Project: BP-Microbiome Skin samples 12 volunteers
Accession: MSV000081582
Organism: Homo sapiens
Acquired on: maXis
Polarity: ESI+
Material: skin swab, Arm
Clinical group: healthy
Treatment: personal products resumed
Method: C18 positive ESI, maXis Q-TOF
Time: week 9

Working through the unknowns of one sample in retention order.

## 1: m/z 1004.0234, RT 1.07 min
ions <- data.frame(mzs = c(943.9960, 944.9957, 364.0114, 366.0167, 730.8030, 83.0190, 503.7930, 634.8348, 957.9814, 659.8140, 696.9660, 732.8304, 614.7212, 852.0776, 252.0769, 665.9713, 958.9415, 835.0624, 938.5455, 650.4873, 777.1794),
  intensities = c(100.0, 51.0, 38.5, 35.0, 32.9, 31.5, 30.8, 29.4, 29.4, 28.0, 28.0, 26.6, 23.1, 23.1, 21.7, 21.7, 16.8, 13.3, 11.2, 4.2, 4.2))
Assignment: Mass differences fit C2H6O to 957.9814, C2H4O2 to 943.9960.

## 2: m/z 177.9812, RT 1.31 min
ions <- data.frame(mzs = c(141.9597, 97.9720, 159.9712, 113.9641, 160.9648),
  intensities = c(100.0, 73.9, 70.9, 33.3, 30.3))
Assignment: Ion formula probably C4H4NO5S+. Another ion of the same compound would help confirm this.
Fragment ions: 113.9641 = C3NO2S+ | 141.9597 = C4NO3S+ | 159.9712 = C4H2NO4S+

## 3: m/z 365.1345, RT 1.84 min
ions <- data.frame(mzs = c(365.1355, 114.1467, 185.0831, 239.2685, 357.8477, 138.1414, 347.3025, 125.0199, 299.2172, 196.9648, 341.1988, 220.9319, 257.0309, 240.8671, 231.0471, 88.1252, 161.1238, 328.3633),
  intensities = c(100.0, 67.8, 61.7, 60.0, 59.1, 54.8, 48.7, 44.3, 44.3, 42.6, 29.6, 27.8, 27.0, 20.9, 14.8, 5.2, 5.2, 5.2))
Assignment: Ion formula probably C20H22NaO5+. Another ion of the same compound would help confirm this. Much of the strong signal is not assigned to this ion.

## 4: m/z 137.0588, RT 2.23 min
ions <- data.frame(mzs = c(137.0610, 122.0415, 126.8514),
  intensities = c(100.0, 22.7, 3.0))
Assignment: Ion formula C8H9O2+; adduct and structure open. A better scan would help confirm this.

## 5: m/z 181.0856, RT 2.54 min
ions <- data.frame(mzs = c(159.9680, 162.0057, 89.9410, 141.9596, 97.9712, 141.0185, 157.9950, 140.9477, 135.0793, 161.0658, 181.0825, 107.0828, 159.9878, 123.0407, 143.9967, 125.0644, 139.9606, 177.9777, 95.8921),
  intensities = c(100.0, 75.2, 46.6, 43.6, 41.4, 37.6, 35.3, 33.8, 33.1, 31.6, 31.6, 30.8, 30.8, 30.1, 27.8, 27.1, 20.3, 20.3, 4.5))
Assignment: Ion formula probably C10H13O3+. This spectrum alone may not be enough to confirm it. Much of the strong signal is not assigned to this ion.

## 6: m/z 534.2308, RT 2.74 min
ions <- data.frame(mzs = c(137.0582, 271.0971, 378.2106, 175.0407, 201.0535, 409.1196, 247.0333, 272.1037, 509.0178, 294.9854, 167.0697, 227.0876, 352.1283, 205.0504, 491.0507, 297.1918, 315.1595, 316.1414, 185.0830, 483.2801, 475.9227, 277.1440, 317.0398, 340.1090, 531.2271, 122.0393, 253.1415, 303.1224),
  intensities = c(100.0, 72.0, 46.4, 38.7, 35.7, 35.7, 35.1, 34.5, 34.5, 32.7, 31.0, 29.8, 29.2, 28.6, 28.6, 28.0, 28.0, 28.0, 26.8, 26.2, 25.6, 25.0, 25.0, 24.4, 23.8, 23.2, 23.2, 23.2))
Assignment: Ion formula probably C27H36NO10+. This spectrum alone may not be enough to confirm it.
Fragment ions: 137.0582 = C8H9O2+ | 167.0697 = C9H11O3+ | 201.0535 = C12H9O3+ | 205.0504 = C11H9O4+ | 253.1415 = C14H21O4+ | 271.0971 = C16H15O4+ | 277.1440 = C16H21O4+ | 297.1918 = C13H29O7+ | 303.1224 = C17H19O5+ | 315.1595 = C19H23O4+ | 316.1414 = C14H22NO7+

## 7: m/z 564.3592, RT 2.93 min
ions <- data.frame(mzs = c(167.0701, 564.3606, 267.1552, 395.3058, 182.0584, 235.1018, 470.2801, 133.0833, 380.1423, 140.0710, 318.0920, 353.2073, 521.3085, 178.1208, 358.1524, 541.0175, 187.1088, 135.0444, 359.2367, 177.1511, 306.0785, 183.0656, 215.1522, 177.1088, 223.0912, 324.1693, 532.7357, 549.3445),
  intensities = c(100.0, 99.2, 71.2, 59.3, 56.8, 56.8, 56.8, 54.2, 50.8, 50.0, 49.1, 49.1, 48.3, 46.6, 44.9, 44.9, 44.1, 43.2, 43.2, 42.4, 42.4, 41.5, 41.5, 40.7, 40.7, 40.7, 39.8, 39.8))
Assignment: Ion formula probably C24H54NO13+. A better scan would help confirm this.

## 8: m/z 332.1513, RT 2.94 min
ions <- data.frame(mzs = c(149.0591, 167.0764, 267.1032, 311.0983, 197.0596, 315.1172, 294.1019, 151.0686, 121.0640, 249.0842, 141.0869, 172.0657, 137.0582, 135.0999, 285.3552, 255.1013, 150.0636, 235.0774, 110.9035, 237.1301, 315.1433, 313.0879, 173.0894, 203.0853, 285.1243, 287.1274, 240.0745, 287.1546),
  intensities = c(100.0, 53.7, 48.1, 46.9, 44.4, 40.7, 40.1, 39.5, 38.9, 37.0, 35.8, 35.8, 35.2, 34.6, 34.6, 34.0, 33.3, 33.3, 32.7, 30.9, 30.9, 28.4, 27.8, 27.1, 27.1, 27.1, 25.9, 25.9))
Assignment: Ion formula probably C18H22NO5+. A better scan would help confirm this. Much of the strong signal is not assigned to this ion.

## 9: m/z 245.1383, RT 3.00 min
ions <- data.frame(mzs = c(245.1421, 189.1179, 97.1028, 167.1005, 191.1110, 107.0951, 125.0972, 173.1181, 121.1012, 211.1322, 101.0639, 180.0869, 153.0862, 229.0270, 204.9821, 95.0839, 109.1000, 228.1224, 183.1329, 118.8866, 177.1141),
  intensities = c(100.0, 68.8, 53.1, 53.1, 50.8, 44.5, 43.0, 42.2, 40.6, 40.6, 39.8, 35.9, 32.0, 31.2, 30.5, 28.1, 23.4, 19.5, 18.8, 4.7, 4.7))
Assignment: Small ions: 125.0972 C8H13O+, 121.1012 C9H13+.

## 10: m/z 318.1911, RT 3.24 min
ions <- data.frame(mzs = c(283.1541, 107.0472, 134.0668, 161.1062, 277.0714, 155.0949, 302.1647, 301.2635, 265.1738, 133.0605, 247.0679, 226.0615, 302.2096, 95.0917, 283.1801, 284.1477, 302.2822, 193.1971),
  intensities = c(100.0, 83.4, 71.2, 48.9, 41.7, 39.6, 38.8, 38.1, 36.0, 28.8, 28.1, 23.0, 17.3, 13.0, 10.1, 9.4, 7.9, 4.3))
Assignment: Ion formula probably C15H28NO6+. Another ion of the same compound would help confirm this. Much of the strong signal is not assigned to this ion.

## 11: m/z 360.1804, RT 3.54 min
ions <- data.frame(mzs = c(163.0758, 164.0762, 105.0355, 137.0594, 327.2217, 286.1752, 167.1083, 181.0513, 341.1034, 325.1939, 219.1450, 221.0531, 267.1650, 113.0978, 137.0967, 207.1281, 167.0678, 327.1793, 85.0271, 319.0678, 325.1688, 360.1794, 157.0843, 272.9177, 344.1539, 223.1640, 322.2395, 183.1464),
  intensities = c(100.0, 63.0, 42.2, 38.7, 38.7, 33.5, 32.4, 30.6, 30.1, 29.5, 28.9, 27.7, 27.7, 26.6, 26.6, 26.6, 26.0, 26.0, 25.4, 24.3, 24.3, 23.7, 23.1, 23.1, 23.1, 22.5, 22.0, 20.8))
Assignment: Ion formula probably C20H26NO5+. Another ion of the same compound would help confirm this. Much of the strong signal is not assigned to this ion.

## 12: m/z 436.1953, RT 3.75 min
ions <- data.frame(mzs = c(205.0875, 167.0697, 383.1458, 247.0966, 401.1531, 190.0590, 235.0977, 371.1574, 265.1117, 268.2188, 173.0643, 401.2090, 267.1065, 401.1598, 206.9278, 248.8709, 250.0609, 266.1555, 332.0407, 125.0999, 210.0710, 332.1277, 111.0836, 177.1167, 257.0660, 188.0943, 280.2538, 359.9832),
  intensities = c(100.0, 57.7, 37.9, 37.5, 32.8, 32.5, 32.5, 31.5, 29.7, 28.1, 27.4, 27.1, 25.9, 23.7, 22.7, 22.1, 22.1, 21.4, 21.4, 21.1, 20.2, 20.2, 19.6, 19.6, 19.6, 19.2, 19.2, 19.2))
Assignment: Ion formula probably C22H30NO8+.
Fragment ions: 167.0697 = C9H11O3+ | 205.0875 = C12H13O3+ | 235.0977 = C13H15O4+ | 247.0966 = C14H15O4+ | 257.0660 = C11H13O7+ | 266.1555 = C18H20NO+ | 267.1065 = C10H19O8+ | 332.1277 = C21H18NO3+ | 383.1458 = C22H23O6+ | 401.1598 = C22H25O7+

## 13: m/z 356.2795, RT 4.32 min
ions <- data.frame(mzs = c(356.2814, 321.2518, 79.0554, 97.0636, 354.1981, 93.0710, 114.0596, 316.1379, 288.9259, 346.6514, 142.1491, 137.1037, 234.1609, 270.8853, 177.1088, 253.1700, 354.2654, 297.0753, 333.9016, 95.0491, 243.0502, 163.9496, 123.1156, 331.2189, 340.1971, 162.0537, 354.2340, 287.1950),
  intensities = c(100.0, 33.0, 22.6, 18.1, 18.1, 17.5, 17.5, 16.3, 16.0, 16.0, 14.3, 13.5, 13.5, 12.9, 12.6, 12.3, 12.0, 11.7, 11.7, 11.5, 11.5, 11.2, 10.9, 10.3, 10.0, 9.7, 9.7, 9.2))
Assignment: Ion formula probably C20H38NO4+. Much of the strong signal is not assigned to this ion.

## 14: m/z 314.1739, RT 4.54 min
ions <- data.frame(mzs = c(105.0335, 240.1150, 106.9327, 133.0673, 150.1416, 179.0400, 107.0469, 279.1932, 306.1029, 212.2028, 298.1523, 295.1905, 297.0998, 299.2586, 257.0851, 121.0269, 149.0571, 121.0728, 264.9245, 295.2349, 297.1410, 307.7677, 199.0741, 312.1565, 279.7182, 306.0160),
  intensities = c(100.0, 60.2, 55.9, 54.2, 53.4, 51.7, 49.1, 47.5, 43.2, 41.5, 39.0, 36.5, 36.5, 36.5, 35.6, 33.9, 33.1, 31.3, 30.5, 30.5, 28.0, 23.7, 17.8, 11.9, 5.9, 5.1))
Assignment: Ion formula C19H24NO3+; adduct and structure open. A better scan would help confirm this. Much of the strong signal is not assigned to this ion.

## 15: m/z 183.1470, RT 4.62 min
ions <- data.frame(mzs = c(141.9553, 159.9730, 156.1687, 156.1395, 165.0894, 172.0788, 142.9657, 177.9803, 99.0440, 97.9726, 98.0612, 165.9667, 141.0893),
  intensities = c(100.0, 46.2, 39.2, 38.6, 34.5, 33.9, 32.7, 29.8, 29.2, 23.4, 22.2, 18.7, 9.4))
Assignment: Not annotated.

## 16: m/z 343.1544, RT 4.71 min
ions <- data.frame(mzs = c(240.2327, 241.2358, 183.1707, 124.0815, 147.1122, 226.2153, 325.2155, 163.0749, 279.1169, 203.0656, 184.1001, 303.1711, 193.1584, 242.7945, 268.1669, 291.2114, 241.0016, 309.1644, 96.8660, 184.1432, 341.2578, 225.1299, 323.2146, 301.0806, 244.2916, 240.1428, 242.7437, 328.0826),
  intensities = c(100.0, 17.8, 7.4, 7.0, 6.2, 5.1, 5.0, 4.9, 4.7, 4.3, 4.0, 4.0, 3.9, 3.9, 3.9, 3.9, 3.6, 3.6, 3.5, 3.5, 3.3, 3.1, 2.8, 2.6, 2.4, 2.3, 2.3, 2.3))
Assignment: Ion formula probably C20H23O5+. A better scan would help confirm this. Much of the strong signal is not assigned to this ion.

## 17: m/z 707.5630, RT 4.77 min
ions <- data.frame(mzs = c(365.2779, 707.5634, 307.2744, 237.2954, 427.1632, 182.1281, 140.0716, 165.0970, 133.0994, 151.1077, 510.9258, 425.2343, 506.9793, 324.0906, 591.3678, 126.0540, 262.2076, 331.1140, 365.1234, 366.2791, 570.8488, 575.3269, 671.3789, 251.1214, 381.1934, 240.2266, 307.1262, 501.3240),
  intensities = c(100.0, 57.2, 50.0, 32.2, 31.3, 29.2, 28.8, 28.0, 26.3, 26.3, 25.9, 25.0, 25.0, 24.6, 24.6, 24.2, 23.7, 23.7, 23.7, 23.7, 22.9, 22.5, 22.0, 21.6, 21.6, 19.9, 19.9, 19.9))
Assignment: Ion formula C38H76N4NaO6+; adduct and structure open. A better scan would help confirm this.

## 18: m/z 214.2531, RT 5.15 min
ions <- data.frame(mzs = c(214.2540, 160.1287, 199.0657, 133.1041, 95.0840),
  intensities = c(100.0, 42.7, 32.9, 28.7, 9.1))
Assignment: Ion formula probably C14H32N+. A better scan would help confirm this.

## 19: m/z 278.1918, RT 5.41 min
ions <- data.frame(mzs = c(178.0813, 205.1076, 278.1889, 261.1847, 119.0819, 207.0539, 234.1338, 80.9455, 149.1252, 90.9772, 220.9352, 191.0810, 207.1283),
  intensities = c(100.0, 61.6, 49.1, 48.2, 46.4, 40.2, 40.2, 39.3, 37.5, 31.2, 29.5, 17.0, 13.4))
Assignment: Ion formula C20H24N+; adduct and structure open. A better scan would help confirm this. Much of the strong signal is not assigned to this ion.
